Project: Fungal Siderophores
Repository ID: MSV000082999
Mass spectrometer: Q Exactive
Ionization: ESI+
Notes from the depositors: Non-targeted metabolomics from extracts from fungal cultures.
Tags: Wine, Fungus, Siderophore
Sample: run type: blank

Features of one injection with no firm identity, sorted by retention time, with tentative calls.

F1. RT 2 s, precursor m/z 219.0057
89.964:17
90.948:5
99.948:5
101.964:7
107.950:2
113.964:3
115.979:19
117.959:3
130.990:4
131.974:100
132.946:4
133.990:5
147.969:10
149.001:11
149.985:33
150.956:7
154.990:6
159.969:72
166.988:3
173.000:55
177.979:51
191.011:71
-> Reads as inorganic or metal-containing ion.

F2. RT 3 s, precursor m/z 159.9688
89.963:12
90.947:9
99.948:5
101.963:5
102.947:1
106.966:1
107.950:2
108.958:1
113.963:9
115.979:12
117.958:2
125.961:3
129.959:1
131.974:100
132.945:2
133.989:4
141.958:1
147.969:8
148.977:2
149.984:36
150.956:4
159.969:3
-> Reads as inorganic or metal-containing ion.

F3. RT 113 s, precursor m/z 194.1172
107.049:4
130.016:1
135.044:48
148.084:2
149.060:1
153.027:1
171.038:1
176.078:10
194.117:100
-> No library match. Formula: undetermined.

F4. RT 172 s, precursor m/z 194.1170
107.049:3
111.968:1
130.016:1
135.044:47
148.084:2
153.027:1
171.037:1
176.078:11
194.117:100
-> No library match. Formula: undetermined.

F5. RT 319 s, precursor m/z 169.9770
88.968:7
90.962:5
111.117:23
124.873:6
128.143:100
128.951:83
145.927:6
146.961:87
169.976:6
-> Reads as inorganic or metal-containing ion.

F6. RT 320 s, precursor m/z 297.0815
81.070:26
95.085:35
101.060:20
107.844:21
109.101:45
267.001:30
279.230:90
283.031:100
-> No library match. Formula: undetermined.

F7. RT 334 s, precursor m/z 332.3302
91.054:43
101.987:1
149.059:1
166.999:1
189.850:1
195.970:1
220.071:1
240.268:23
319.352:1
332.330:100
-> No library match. Formula: undetermined.

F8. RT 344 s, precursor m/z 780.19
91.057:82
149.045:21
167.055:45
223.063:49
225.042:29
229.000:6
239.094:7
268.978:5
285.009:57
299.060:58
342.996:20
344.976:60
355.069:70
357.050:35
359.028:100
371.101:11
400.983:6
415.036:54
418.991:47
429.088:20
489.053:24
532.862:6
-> Reads as siloxane background ion.

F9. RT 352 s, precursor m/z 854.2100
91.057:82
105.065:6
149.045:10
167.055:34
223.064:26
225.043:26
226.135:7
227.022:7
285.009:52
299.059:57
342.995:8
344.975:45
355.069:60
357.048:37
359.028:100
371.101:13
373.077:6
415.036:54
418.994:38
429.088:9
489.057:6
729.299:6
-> Reads as siloxane background ion.

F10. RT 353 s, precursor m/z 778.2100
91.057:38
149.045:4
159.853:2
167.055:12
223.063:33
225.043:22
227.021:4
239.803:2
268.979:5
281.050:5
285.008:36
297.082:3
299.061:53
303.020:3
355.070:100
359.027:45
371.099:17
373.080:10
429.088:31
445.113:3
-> Reads as siloxane background ion.

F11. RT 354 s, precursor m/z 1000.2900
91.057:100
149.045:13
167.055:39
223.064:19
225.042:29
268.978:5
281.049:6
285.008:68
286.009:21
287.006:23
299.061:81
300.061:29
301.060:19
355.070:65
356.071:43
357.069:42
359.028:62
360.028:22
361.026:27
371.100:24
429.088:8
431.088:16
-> Reads as siloxane background ion.

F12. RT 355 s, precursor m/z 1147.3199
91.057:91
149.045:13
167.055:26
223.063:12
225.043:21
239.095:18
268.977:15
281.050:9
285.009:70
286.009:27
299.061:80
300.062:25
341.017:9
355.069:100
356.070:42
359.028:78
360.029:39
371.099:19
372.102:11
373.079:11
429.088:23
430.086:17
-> Reads as siloxane background ion.

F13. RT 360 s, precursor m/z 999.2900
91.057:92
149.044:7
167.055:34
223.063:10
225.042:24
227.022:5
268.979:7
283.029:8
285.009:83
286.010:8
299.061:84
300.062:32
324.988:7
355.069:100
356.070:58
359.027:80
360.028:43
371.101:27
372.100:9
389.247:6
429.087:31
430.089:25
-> Reads as siloxane background ion.

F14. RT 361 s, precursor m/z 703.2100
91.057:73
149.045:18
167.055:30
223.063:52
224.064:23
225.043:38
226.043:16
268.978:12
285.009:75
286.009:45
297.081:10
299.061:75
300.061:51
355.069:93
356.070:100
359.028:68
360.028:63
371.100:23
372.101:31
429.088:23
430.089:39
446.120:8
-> Reads as siloxane background ion.

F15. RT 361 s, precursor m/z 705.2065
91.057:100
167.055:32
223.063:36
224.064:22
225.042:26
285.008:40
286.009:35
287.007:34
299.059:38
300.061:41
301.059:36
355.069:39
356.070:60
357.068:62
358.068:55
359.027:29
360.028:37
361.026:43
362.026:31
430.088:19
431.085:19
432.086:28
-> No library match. Formula: undetermined.

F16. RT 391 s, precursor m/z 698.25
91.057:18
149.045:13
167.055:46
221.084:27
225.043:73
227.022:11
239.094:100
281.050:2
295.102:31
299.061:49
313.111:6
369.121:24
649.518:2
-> Reads as siloxane background ion.

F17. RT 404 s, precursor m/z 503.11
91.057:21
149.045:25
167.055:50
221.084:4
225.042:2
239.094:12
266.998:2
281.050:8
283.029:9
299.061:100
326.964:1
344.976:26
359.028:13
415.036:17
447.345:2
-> Reads as siloxane background ion.

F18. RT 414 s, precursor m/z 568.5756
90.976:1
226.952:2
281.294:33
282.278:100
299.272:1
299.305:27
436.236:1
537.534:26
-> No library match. Formula: undetermined.

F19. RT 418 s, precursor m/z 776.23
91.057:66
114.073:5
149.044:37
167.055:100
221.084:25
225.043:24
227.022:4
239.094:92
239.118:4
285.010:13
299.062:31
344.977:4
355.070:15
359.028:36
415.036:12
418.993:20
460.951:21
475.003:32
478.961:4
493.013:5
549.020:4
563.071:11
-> Reads as siloxane background ion.

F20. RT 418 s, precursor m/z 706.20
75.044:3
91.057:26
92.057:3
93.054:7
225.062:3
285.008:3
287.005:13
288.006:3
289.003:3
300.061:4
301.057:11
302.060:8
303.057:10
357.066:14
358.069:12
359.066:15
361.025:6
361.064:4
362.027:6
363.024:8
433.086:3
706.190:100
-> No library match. Formula: undetermined.

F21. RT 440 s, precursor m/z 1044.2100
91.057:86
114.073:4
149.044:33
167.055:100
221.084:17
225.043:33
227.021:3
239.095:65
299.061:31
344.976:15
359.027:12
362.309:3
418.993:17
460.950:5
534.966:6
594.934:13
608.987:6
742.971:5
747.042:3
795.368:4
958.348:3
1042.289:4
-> Reads as siloxane background ion.

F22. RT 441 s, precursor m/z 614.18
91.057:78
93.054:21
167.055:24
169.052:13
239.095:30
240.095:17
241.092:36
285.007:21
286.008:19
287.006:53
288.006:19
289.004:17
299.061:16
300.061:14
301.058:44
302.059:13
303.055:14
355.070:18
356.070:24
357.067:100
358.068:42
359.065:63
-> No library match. Formula: undetermined.
